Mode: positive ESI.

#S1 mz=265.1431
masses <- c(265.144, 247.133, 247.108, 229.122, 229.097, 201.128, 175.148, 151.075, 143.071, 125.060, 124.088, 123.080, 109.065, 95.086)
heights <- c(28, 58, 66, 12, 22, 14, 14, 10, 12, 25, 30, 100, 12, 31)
Low-mass fragments fit 143.071 C7H11O3+, 125.060 C7H9O2+, 123.080 C8H11O+, 109.065 C7H9O+, 95.086 C7H11+. RT 287 s.

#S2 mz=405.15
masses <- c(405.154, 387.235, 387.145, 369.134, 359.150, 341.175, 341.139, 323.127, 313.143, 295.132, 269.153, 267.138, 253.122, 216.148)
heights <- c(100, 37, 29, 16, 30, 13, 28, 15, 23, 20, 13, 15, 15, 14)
No confident match or formula. RT 291 s.

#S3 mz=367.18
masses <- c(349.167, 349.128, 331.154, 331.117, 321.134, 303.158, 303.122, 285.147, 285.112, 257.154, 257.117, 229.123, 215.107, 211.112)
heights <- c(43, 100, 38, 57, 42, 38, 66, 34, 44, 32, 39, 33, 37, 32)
Unassigned. RT 292 s.

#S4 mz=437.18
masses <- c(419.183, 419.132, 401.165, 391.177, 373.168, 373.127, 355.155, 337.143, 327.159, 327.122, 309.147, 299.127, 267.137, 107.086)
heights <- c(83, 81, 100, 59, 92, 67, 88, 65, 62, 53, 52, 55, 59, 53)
Low-mass fragments fit 107.086 C8H11+. RT 299 s.

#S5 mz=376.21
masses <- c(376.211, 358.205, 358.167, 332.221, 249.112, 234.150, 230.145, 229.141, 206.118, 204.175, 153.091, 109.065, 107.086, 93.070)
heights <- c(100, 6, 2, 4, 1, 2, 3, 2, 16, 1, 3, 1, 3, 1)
Low-mass fragments fit 153.091 C9H13O2+, 109.065 C7H9O+, 107.086 C8H11+, 93.070 C7H9+. RT 300 s.

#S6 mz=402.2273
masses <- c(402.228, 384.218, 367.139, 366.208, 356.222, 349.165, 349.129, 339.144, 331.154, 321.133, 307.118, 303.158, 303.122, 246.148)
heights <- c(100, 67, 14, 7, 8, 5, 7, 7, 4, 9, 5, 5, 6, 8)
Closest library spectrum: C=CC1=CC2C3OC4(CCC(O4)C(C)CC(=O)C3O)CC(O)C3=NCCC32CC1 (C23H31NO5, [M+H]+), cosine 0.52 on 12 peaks; too weak to name it. RT 302 s.

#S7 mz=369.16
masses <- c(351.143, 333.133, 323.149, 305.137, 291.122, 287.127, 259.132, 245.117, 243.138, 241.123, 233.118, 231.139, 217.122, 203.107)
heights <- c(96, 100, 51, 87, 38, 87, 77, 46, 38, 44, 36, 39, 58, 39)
Likely calcium adduct ion: CaC12H31N3O5S+. RT 305 s.

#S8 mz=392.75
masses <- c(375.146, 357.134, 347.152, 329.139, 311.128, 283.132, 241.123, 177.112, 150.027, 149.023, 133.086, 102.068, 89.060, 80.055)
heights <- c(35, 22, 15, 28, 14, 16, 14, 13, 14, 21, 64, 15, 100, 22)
Low-mass fragments fit 149.023 C8H5O3+, 133.086 C6H13O3+, 89.060 C4H9O2+. RT 307 s.

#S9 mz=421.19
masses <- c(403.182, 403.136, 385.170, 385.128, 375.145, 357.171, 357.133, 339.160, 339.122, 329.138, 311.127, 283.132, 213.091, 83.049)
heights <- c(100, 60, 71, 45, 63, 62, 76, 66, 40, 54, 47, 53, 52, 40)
Low-mass fragments fit 83.049 C5H7O+. RT 308 s.

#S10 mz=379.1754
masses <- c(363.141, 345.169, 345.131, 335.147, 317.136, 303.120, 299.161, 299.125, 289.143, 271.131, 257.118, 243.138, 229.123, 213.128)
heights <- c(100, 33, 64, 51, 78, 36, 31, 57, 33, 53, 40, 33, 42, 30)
Unassigned. RT 309 s.

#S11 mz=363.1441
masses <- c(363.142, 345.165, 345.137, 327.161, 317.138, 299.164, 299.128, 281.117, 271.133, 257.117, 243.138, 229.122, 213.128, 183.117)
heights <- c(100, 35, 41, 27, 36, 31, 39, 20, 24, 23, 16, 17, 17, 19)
Unknown. RT 311 s.

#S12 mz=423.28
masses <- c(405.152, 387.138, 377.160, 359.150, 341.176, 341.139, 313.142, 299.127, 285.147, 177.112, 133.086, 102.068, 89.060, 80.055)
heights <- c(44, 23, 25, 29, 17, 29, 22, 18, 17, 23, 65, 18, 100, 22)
Low-mass fragments fit 133.086 C6H13O3+, 89.060 C4H9O2+. RT 315 s.

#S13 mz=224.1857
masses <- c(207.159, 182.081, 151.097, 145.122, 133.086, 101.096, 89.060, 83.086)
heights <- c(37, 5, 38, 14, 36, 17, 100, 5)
Low-mass fragments fit 151.097 C6H15O4+. RT 318 s.

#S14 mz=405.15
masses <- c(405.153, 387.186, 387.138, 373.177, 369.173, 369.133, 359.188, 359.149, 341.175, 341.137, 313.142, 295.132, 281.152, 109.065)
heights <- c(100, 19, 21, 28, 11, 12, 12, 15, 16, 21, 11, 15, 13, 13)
Likely metal adduct ion. RT 325 s.

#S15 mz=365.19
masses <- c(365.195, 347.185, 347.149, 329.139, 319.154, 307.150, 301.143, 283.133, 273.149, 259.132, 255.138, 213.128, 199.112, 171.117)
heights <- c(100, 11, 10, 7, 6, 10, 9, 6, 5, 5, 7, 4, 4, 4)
Low-mass fragments fit 171.117 C13H15+. RT 327 s.

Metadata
Source given for the study: environmental samples
Instrument: Q Exactive
Preparation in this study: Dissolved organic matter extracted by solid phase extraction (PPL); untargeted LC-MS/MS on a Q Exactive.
This injection: material: coral reef dissolved organic matter (PPL extract); extract: solid phase extraction PPL; setting: coral reef incubation experiment
Dataset: Coral reef DOM - REACTOME Hawaii 2017
